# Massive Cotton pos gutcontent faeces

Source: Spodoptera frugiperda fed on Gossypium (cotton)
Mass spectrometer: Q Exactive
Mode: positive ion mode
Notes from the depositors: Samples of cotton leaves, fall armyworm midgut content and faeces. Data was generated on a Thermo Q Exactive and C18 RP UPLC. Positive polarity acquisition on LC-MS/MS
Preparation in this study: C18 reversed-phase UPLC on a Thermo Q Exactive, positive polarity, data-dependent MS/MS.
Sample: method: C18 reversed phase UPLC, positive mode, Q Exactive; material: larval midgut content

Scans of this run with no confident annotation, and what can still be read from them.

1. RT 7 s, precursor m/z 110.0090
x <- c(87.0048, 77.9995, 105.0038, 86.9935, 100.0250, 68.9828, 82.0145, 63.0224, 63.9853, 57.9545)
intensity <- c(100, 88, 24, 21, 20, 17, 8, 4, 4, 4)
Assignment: Probably not a sample metabolite as such: magnesium adduct ion, MgC3H4NO2+.

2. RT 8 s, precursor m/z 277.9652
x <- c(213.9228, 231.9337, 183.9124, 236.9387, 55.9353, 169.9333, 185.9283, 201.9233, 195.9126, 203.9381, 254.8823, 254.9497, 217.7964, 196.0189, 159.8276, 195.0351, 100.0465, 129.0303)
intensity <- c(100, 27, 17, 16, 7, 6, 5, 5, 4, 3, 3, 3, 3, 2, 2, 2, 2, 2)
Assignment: Likely inorganic or metal-containing ion.

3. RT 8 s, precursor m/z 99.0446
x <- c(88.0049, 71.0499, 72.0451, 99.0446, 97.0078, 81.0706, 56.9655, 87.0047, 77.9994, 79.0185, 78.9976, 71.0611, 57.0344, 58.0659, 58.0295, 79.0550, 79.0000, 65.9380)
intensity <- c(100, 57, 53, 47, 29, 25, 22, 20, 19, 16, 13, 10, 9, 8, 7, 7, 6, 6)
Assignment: Losses from the precursor: CO to 71.0499. Small ions: 71.0499 C4H7O+, 58.0295 C2H4NO+.

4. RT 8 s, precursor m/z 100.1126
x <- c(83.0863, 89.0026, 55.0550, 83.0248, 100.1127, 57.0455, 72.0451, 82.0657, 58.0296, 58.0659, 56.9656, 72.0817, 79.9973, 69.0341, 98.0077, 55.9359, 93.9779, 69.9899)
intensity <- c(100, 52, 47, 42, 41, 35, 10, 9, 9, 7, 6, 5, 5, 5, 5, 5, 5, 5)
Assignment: Losses from the precursor: NH3 to 83.0863, C2H7N to 55.0550. Small ions: 83.0863 C6H11+, 72.0817 C4H10N+, 58.0659 C3H8N+, 55.0550 C4H7+.

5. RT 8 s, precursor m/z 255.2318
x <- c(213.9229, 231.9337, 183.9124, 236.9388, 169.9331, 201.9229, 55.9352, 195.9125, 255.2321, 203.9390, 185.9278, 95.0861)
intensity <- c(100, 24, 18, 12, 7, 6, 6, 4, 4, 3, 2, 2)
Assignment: The ion is C16H31O2+. This scan alone may not settle the call. Some main peaks are unassigned, so the spectrum may be mixed.

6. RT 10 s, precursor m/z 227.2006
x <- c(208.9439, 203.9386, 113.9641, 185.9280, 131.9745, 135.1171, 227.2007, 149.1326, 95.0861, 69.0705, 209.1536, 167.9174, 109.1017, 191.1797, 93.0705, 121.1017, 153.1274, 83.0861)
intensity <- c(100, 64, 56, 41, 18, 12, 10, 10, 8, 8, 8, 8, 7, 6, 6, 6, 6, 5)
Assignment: The ion is C14H27O2+. This scan alone may not settle the call. Some main peaks are unassigned, so the spectrum may be mixed.

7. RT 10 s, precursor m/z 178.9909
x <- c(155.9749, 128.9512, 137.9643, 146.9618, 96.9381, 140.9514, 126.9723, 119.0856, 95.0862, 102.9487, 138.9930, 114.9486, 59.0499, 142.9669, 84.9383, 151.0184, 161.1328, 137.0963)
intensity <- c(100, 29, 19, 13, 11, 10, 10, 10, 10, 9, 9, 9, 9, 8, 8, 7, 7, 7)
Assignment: Likely inorganic or metal-containing ion.

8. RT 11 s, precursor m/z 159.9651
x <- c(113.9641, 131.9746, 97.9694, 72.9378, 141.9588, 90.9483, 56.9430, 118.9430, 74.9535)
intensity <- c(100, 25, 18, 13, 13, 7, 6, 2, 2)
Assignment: Likely inorganic or metal-containing ion.

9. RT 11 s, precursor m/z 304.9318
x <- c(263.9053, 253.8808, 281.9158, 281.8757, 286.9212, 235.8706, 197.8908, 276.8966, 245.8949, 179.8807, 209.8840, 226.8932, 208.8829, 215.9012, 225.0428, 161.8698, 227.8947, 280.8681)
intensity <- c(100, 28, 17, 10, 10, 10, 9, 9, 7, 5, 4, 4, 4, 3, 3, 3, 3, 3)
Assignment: Likely inorganic or metal-containing ion.

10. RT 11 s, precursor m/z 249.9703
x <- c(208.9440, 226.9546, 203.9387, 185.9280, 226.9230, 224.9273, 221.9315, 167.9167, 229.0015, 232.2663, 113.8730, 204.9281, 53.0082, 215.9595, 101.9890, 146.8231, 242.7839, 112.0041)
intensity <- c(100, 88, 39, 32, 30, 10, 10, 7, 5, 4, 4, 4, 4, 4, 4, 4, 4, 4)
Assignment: Likely inorganic or metal-containing ion.

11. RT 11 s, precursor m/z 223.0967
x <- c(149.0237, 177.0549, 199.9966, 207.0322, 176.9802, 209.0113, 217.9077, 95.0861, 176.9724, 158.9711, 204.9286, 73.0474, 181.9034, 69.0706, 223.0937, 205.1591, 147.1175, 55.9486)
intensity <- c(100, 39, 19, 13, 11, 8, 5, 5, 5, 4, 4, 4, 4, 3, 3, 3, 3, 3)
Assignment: Tentatively Diethyl phthalate, CCOC(=O)c1ccccc1C(=O)OCC (C12H14O4, [M+H]+). Likely class: Benzene and substituted derivatives.
Ranked candidates for C12H14O4 [M+H]+: 55% Diethyl phthalate, CCOC(=O)c1ccccc1C(=O)OCC; 45% something else
Annotated peaks: 95.0861 = C7H11+; 149.0237 = C8H5O3+ loss of C4H10O; 177.0549 = C10H9O3+ loss of C2H6O

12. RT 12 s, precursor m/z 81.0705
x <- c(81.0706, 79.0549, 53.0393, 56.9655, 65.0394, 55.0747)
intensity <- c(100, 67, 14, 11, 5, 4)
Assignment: Losses from the precursor: C2H4 to 53.0393. Small ions: 79.0549 C6H7+, 65.0394 C5H5+, 53.0393 C4H5+.

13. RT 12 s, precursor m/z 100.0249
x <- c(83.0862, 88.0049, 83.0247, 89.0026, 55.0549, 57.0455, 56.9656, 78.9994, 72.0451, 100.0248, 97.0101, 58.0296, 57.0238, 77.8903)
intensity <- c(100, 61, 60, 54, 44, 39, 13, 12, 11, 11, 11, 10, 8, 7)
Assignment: No annotation.

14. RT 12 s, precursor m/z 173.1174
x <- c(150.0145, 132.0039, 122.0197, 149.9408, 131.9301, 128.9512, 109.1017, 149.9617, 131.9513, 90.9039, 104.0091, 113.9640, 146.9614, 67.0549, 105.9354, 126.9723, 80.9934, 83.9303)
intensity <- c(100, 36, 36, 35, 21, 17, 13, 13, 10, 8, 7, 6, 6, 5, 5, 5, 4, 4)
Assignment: The ion is C9H17O3+. This scan alone may not settle the call. Some main peaks are unassigned, so the spectrum may be mixed.

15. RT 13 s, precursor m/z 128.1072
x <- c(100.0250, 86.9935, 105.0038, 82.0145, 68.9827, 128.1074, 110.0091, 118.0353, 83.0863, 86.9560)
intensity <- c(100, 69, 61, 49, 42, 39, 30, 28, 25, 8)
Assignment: Tentative composition C7H14NO+. This spectrum alone may not be enough to confirm it. Some main peaks are unassigned, so the spectrum may be mixed.
